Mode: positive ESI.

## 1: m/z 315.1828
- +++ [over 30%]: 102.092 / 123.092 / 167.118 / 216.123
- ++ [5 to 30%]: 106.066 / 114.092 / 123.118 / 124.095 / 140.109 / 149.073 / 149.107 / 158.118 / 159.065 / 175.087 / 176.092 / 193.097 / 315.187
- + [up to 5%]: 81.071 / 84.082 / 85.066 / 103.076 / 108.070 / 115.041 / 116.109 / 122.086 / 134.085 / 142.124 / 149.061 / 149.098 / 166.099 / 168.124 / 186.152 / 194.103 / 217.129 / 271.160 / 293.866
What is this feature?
Ion formula probably C16H27O6+. This spectrum alone may not be enough to confirm it. Much of the strong signal is not assigned to this ion. RT 60 s.

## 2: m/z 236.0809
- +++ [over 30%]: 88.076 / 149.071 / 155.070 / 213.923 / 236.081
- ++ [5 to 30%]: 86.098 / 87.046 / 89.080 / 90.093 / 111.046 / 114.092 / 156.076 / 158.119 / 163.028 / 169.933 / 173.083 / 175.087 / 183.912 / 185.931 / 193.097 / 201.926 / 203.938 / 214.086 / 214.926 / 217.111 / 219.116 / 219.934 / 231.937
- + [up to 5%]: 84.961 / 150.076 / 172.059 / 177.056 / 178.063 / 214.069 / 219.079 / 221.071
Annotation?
Small ions: 90.093 C4H12NO+, 88.076 C4H10NO+, 87.046 C4H7O2+, 86.098 C5H12N+. RT 66 s.

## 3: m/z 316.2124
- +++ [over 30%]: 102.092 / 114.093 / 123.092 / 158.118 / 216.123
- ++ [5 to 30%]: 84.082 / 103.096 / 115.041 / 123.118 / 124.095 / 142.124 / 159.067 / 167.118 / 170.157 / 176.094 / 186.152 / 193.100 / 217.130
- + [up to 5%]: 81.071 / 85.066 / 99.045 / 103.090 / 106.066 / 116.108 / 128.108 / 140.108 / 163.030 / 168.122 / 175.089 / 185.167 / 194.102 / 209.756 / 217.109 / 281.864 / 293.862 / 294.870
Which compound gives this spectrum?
Small ions: 170.157 C10H20NO+, 123.118 C9H15+, 84.082 C5H10N+. Tentative formulas, best first: C16H30NO5+ (75% of fragment height). RT 64 s.

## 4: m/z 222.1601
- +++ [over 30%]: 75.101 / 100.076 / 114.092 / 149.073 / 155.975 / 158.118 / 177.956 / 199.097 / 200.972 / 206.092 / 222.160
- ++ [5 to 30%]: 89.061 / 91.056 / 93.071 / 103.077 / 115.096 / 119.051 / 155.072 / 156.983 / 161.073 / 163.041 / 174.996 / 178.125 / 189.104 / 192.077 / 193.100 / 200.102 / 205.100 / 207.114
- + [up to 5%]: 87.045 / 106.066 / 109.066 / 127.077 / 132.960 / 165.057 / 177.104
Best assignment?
C12H20N3O+; most likely C12H19N3O as [M+H]+. No structure assigned. Much of the strong signal is not assigned to this ion. RT 64 s.

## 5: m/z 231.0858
- +++ [over 30%]: 231.089 [C9H12N4NaO2+ (precursor)]
- ++ [5 to 30%]: 84.960 / 114.092 [C6H12NO+] / 158.120 / 171.066 [C7H8N4Na+ (C2H4O2 lost)] / 192.914 / 210.924 / 214.059 [C9H9N3NaO2+ (NH3 lost)]
- + [up to 5%]: 83.050 [C5H7O+] / 85.030 [C4H5O2+] / 87.045 [C4H7O2+] / 99.045 [C5H7O2+] / 103.041 / 111.045 [C6H7O2+] / 129.056 / 130.088 / 149.073 [C8H9N2O+ (CH3N2NaO lost)] / 151.054 / 155.072 / 155.976 / 161.043 [C5H6N4NaO+ (C4H6O lost)] / 173.084 / 174.129 / 176.940 / 187.088 / 188.081 [C8H11N3NaO+ (HNCO lost)] / 204.936 / 208.960 / 220.907 / 222.947
Identity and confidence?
C9H12N4NaO2+; most likely C9H12N4O2 as [M+Na]+. No structure assigned. Confidence 0.85. RT 66 s.

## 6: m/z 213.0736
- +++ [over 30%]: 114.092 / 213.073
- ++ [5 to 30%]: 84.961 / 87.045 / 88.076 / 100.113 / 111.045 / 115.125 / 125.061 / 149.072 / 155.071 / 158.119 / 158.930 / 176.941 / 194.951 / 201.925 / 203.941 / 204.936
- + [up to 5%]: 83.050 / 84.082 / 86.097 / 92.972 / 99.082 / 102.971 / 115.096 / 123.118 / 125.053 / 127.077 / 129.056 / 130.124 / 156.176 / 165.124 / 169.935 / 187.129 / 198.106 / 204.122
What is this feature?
Ion formula probably C8H14NaO5+. A better scan would help confirm this. Much of the strong signal is not assigned to this ion. RT 63 s.

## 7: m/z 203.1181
- +++ [over 30%]: 203.118 [C12H15N2O+ (precursor)]
- ++ [5 to 30%]: 159.092 [C10H11N2+ (C2H4O lost)]
- + [up to 5%]: 99.045 / 101.061 / 111.046 / 114.092 [C6H12NO+ (C6H3N lost)] / 128.952 / 129.056 / 144.069 / 146.963 / 149.073 [C8H9N2O+ (C4H6 lost)] / 160.097 / 163.942 / 164.073 / 174.105 / 175.089 [C10H11N2O+ (C2H4 lost)] / 185.073 / 185.110 [C12H13N2+ (H2O lost)] / 187.087 [C11H11N2O+ (CH4 lost)]
What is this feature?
Ion formula probably C12H15N2O+. Confidence 0.75. RT 68 s.

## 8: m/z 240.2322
- +++ [over 30%]: 158.154 [C9H20NO+ (C6H10 lost)] / 240.232 [C15H30NO+ (precursor)]
- ++ [5 to 30%]: 76.076 [C3H10NO+] / 83.086 [C6H11+] / 114.092 [C6H12NO+] / 140.144 [C9H18N+] / 158.119 / 159.158 / 194.944 / 217.959
- + [up to 5%]: 87.045 / 89.061 / 90.949 / 90.975 / 100.077 / 103.040 / 103.076 / 112.077 / 115.096 / 116.056 / 123.082 / 125.016 / 128.964 / 133.087 / 139.077 / 149.073 / 155.977 / 165.023 / 175.008 / 193.949 / 195.125 / 212.958 / 218.999 / 230.251 / 236.881
What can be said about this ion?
C15H30NO+; most likely C15H29NO as [M+H]+. No structure assigned. Likely class: Organonitrogen compounds. Confidence 0.86. RT 68 s.
Chance of each structure for C15H29NO [M+H]+: 1-(dicyclohexylamino)propan-2-ol, CC(O)CN(C1CCCCC1)C1CCCCC1: 10%; none of these: 90%

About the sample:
Species: Homo sapiens
Instrument: Q Exactive
Study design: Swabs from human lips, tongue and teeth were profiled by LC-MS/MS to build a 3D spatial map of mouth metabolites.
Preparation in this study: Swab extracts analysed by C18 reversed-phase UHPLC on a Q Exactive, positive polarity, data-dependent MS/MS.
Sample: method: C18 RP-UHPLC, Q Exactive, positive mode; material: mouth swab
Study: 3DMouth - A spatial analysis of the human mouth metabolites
